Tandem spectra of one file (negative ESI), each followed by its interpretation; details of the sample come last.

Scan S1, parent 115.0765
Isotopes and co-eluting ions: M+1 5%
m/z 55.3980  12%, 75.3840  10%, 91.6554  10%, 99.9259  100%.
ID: Composition C6H11O2-; not identified further. A better scan would help confirm this. Some main peaks are unassigned, so the spectrum may be mixed. RT = 19.0 min Collision energy 40.

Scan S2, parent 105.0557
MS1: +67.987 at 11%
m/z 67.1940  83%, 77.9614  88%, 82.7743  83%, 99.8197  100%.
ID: Tentative composition C4H9O3-. Another ion of the same compound would help confirm this. Some main peaks are unassigned, so the spectrum may be mixed. RT = 19.0 min Collision energy 40.

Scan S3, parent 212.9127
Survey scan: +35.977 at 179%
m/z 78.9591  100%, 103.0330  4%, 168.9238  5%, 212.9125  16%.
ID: Likely inorganic or metal-containing ion. RT = 19.0 min Collision energy 40.

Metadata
Mass spectrometer: Thermo Q Exactive HF-X Orbitrap
Study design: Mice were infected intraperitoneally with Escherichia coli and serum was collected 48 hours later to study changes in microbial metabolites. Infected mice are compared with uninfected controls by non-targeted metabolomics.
Run details: run type: pooled QC; method: negative ion data-dependent MS/MS; chromatography: HILIC; SeQuant ZIC- pHILIC (150 x 2.1mm,5um); material: Blood (serum)
Data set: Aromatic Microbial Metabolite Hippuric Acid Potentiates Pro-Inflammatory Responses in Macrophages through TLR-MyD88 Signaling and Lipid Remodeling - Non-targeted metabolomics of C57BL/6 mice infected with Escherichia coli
